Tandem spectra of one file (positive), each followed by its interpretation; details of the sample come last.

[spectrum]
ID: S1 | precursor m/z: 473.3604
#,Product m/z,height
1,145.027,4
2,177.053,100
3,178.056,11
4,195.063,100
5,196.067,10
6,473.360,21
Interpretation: Ion formula probably C30H49O4+. RT 15.4 min.
Assigned peaks: m/z 145.027 C9H5O2+; m/z 177.053 C10H9O3+; m/z 195.063 C10H11O4+; m/z 473.360 precursor

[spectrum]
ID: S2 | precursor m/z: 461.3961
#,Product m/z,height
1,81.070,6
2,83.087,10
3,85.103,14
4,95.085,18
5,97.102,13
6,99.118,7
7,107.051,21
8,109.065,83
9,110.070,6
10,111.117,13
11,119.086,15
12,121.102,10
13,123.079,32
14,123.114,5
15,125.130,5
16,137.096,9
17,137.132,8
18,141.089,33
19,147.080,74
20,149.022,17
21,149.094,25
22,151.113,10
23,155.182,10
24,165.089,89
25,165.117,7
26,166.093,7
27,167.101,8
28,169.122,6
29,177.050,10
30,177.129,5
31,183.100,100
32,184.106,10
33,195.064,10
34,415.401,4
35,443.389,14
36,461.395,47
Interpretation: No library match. Formula candidates: C25H53N2O5+ 0.35; C28H54NaO3+ 0.11. Low-mass fragments fit 121.102 C9H13+, 111.117 C8H15+, 99.118 C7H15+, 97.102 C7H13+, 85.103 C6H13+, 83.087 C6H11+, 81.070 C6H9+. RT 16.1 min.

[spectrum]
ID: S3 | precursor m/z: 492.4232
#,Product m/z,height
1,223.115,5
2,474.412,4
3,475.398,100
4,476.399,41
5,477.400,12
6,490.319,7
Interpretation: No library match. Formula candidates: C27H58NO6+ 0.79; C31H58NOS+ 0.18. Assuming C27H58NO6+: peaks explained: 475.398 C27H55O6+, 474.412 C27H56NO5+, 223.115 C9H19O6+. Neutral losses: NH3 to 475.398. RT 15.4 min.

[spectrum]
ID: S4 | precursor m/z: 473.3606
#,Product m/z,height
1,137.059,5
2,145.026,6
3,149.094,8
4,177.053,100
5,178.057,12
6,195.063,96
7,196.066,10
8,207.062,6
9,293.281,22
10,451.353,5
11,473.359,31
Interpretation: Ion C30H49O4+, likely [M+H]+ of C30H48O4; structure open. RT 15.8 min.
Possible structures for C30H48O4 [M+H]+ (probability): 0.16 COc1cc(C=CC(=O)OCC=C(C)CCCC(C)CCCC(C)CCCC(C)C)ccc1O (in silico); 0.16 CCCCCCCCC=CCCCCCCCCCCOC(=O)C=Cc1ccc(O)c(OC)c1; 0.68 none of these
Assigned peaks: m/z 137.059 C8H9O2+; m/z 149.094 C10H13O+; m/z 177.053 C10H9O3+; m/z 195.063 C10H11O4+; m/z 293.281 C20H37O+; m/z 473.359 precursor

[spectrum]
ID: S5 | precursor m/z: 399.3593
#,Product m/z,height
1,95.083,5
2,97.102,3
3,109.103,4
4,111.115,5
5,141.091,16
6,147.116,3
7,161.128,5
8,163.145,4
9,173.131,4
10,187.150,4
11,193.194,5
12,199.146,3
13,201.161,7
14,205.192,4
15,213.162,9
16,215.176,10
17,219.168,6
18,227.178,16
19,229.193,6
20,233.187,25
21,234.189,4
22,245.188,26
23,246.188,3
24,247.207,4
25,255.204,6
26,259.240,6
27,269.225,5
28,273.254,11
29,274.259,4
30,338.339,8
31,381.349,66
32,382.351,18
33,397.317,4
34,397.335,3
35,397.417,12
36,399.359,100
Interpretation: Ion formula probably C28H47O+. Class: Steroids and steroid derivatives. RT 15.7 min.
Possible structures for C28H46O [M+H]+ (probability): 0.11 fecosterol, C=C(CCC(C)C1CCC2C3=C(CCC21C)C1(C)CCC(O)CC1CC3)C(C)C; 0.10 4alpha-methylzymosterol, CC(C)=CCCC(C)C1CCC2C3=C(CCC21C)C1(C)CCC(O)C(C)C1CC3; 0.07 Dihydrotachysterol, CC1CCC(O)CC1=CC=C1CCCC2(C)C1CCC2C(C)C=CC(C)C(C)C; 0.07 episterol, C=C(CCC(C)C1CCC2C3=CCC4CC(O)CCC4(C)C3CCC21C)C(C)C; 0.05 ergosta-5,7-dien-3betabeta-ol, CC(C)C(C)CCC(C)C1CCC2C3=CC=C4CC(O)CCC4(C)C3CCC21C; 0.60 none of these
Assigned peaks: m/z 97.102 C7H13+; m/z 109.103 C8H13+; m/z 111.115 C8H15+; m/z 147.116 C11H15+; m/z 173.131 C13H17+; m/z 187.150 C14H19+; m/z 193.194 C14H25+; m/z 199.146 C15H19+; m/z 201.161 C15H21+; m/z 213.162 C16H21+; m/z 227.178 C17H23+; m/z 229.193 C17H25+; m/z 233.187 C16H25O+; m/z 245.188 C17H25O+; m/z 247.207 C17H27O+; m/z 259.240 C19H31+; m/z 269.225 C20H29+; m/z 273.254 C20H33+; m/z 381.349 C28H45+ (H2O lost); m/z 399.359 precursor

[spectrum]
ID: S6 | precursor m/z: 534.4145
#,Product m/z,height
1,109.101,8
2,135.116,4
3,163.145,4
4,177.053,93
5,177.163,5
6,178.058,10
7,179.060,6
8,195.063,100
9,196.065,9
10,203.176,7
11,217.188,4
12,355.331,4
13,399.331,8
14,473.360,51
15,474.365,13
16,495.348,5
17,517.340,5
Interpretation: Ion formula probably C32H56NO5+. RT 15.5 min.
Assigned peaks: m/z 109.101 C8H13+; m/z 135.116 C10H15+; m/z 177.053 C10H9O3+; m/z 177.163 C13H21+; m/z 195.063 C10H11O4+; m/z 355.331 C26H43+; m/z 473.360 C30H49O4+ (C2H7NO lost)

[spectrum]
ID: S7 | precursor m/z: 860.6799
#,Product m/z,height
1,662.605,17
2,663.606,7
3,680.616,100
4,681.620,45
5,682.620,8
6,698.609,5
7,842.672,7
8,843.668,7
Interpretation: Tentatively the lipid HexCer 42:1;O5 (C48H93NO11, [M+H]+). RT 15.6 min.
Assigned peaks: m/z 662.605 C42H80NO4+; m/z 680.616 C42H82NO5+; m/z 682.620 C45H80NO3+; m/z 698.609 C45H80NO4+; m/z 842.672 C48H92NO10+ (H2O lost)

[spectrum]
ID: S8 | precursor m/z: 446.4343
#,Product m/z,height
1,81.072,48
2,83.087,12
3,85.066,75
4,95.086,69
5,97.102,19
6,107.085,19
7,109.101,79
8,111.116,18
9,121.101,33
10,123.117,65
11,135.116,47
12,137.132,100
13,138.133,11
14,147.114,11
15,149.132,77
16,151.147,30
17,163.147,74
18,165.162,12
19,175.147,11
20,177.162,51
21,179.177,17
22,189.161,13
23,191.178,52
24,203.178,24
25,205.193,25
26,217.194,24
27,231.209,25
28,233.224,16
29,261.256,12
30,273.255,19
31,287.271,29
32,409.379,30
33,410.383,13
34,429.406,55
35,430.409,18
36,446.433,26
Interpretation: Ion C30H56NO+, likely [M+NH4]+ of C30H52O; structure open. RT 15.9 min.
Assigned peaks: m/z 83.087 C6H11+; m/z 85.066 C5H9O+; m/z 95.086 C7H11+; m/z 97.102 C7H13+; m/z 107.085 C8H11+; m/z 109.101 C8H13+; m/z 111.116 C8H15+; m/z 121.101 C9H13+; m/z 123.117 C9H15+; m/z 135.116 C10H15+; m/z 137.132 C10H17+; m/z 149.132 C11H17+; m/z 151.147 C11H19+; m/z 163.147 C12H19+; m/z 165.162 C12H21+; m/z 175.147 C13H19+; m/z 177.162 C13H21+; m/z 179.177 C13H23+; m/z 189.161 C14H21+; m/z 191.178 C14H23+; m/z 203.178 C15H23+; m/z 205.193 C15H25+; m/z 217.194 C16H25+; m/z 231.209 C17H27+; m/z 233.224 C17H29+; m/z 261.256 C19H33+; m/z 273.255 C20H33+; m/z 287.271 C21H35+; m/z 429.406 C30H53O+ (NH3 lost); m/z 446.433 precursor

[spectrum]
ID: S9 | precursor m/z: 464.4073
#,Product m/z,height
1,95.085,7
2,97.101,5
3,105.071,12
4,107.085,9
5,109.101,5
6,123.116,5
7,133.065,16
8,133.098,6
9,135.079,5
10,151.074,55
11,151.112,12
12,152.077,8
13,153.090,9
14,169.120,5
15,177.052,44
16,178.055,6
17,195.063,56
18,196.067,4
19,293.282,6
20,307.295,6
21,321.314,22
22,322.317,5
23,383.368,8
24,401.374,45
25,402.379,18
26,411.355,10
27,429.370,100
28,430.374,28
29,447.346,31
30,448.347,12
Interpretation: Ion formula probably C29H54NO3+. Another ion of the same compound would help confirm this. RT 15.6 min.
Assigned peaks: m/z 95.085 C7H11+; m/z 97.101 C7H13+; m/z 105.071 C8H9+; m/z 107.085 C8H11+; m/z 109.101 C8H13+; m/z 123.116 C9H15+; m/z 133.065 C9H9O+; m/z 135.079 C9H11O+; m/z 151.074 C9H11O2+; m/z 151.112 C10H15O+; m/z 153.090 C9H13O2+; m/z 169.120 C10H17O2+; m/z 293.282 C20H37O+; m/z 321.314 C22H41O+; m/z 383.368 C28H47+ (CH7NO3 lost); m/z 401.374 C28H49O+ (CH5NO2 lost); m/z 429.370 C29H49O2+ (H2O + NH3 lost)

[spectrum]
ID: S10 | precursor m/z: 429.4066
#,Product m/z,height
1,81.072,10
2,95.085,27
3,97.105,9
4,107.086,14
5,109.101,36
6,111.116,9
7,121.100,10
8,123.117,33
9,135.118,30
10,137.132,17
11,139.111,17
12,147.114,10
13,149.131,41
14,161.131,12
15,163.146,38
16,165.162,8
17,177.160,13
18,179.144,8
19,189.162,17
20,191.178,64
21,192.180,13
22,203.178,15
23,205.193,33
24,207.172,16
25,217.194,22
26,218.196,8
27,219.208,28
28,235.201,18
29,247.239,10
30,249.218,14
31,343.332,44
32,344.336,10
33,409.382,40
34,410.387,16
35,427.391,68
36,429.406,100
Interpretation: Ion formula probably C30H53O+. Another ion of the same compound would help confirm this. RT 16.2 min.
Assigned peaks: m/z 81.072 C6H9+; m/z 95.085 C7H11+; m/z 107.086 C8H11+; m/z 109.101 C8H13+; m/z 111.116 C8H15+; m/z 121.100 C9H13+; m/z 123.117 C9H15+; m/z 135.118 C10H15+; m/z 137.132 C10H17+; m/z 139.111 C9H15O+; m/z 149.131 C11H17+; m/z 161.131 C12H17+; m/z 163.146 C12H19+; m/z 165.162 C12H21+; m/z 179.144 C12H19O+; m/z 189.162 C14H21+; m/z 191.178 C14H23+; m/z 203.178 C15H23+; m/z 205.193 C15H25+; m/z 207.172 C14H23O+; m/z 217.194 C16H25+; m/z 219.208 C16H27+; m/z 247.239 C18H31+; m/z 249.218 C17H29O+; m/z 343.332 C25H43+ (C5H10O lost); m/z 429.406 precursor

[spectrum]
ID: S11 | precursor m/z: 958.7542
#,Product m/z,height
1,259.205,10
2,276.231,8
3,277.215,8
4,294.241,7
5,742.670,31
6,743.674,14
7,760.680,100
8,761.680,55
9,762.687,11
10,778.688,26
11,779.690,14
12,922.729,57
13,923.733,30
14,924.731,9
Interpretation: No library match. No confident formula. Neutral losses: 2 H2O to 922.729, C6H12O6 to 778.688. RT 16.2 min.

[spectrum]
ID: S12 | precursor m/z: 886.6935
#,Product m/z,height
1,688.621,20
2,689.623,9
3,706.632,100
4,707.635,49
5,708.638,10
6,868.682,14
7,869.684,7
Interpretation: Likely the lipid HexCer 44:2;O5 (C50H95NO11, [M+H]+). RT 15.6 min.
Assigned peaks: m/z 688.621 C44H82NO4+; m/z 706.632 C44H84NO5+; m/z 868.682 C50H94NO10+ (H2O lost)

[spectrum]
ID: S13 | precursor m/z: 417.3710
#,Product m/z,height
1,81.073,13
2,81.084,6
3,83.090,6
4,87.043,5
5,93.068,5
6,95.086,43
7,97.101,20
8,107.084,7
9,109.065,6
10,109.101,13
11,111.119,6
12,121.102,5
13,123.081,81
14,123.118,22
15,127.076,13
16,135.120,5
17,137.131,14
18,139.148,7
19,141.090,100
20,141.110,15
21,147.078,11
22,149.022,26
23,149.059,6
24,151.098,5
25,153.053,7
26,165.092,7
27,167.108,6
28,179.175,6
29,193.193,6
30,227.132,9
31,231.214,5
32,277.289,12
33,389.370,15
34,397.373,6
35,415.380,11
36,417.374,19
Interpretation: Ion formula probably C28H49O2+. RT 16.1 min.
Assigned peaks: m/z 87.043 C4H7O2+; m/z 93.068 C7H9+; m/z 95.086 C7H11+; m/z 97.101 C7H13+; m/z 107.084 C8H11+; m/z 109.065 C7H9O+; m/z 109.101 C8H13+; m/z 121.102 C9H13+; m/z 123.081 C8H11O+; m/z 123.118 C9H15+; m/z 127.076 C7H11O2+; m/z 137.131 C10H17+; m/z 139.148 C10H19+; m/z 141.090 C8H13O2+; m/z 149.059 C9H9O2+; m/z 165.092 C10H13O2+; m/z 167.108 C10H15O2+; m/z 193.193 C14H25+; m/z 277.289 C20H37+; m/z 417.374 precursor

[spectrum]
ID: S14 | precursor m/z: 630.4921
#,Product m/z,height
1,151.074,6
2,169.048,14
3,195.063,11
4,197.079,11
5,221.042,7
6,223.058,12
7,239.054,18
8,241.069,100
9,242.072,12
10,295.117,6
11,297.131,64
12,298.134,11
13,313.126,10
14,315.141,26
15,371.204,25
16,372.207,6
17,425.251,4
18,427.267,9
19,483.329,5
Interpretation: Ion formula probably C35H68NO8+. RT 15.9 min.
Assigned peaks: m/z 151.074 C9H11O2+; m/z 169.048 C8H9O4+; m/z 195.063 C10H11O4+; m/z 197.079 C10H13O4+; m/z 221.042 C11H9O5+; m/z 223.058 C11H11O5+; m/z 239.054 C11H11O6+; m/z 241.069 C11H13O6+; m/z 295.117 C15H19O6+; m/z 297.131 C15H21O6+; m/z 313.126 C15H21O7+

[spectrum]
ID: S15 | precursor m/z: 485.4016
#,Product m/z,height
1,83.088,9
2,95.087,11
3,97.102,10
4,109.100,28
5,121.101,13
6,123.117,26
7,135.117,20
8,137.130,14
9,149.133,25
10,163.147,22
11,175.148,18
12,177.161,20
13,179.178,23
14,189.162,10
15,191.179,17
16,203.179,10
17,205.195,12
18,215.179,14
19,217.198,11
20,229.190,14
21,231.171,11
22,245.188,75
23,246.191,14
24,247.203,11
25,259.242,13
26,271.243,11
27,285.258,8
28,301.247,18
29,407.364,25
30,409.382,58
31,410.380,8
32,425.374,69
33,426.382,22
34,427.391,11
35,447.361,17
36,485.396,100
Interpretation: Ion formula probably C32H53O3+. Class: Prenol lipids. RT 15.7 min.
Assigned peaks: m/z 95.087 C7H11+; m/z 97.102 C7H13+; m/z 109.100 C8H13+; m/z 121.101 C9H13+; m/z 123.117 C9H15+; m/z 135.117 C10H15+; m/z 137.130 C10H17+; m/z 149.133 C11H17+; m/z 163.147 C12H19+; m/z 175.148 C13H19+; m/z 179.178 C13H23+; m/z 189.162 C14H21+; m/z 191.179 C14H23+; m/z 203.179 C15H23+; m/z 205.195 C15H25+; m/z 215.179 C16H23+; m/z 245.188 C17H25O+; m/z 247.203 C17H27O+; m/z 259.242 C19H31+; m/z 271.243 C20H31+; m/z 285.258 C21H33+; m/z 407.364 C30H47+ (C2H6O3 lost); m/z 409.382 C30H49+ (C2H4O3 lost); m/z 425.374 C30H49O+ (C2H4O2 lost); m/z 427.391 C30H51O+ (C2H2O2 lost); m/z 485.396 precursor

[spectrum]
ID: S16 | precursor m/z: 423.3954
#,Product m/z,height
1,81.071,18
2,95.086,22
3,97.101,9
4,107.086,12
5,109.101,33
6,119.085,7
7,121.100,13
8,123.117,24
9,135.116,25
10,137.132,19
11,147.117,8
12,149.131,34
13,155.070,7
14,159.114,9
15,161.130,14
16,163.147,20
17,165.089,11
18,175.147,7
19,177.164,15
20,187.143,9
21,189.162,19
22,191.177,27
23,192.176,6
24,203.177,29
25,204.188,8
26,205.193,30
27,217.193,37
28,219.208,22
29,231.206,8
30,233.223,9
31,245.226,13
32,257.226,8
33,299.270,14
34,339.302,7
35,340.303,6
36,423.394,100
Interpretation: Ion formula probably C31H51+. A better scan would help confirm this. RT 15.5 min.
Assigned peaks: m/z 81.071 C6H9+; m/z 95.086 C7H11+; m/z 97.101 C7H13+; m/z 107.086 C8H11+; m/z 109.101 C8H13+; m/z 119.085 C9H11+; m/z 121.100 C9H13+; m/z 123.117 C9H15+; m/z 135.116 C10H15+; m/z 137.132 C10H17+; m/z 147.117 C11H15+; m/z 149.131 C11H17+; m/z 163.147 C12H19+; m/z 175.147 C13H19+; m/z 177.164 C13H21+; m/z 189.162 C14H21+; m/z 191.177 C14H23+; m/z 203.177 C15H23+; m/z 205.193 C15H25+; m/z 217.193 C16H25+; m/z 219.208 C16H27+; m/z 245.226 C18H29+; m/z 257.226 C19H29+; m/z 299.270 C22H35+; m/z 339.302 C25H39+ (C6H12 lost); m/z 423.394 precursor

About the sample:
Organism or sample type: Euphorbia milii
Acquired on: Maxis II q-TOF
Study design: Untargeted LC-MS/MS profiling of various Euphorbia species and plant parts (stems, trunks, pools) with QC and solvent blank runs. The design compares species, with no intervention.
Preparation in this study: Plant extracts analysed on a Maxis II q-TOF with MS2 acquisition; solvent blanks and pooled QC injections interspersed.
Material: stem
Title: Various plant parts
Tags: Euphorbia, LC-MS
MassIVE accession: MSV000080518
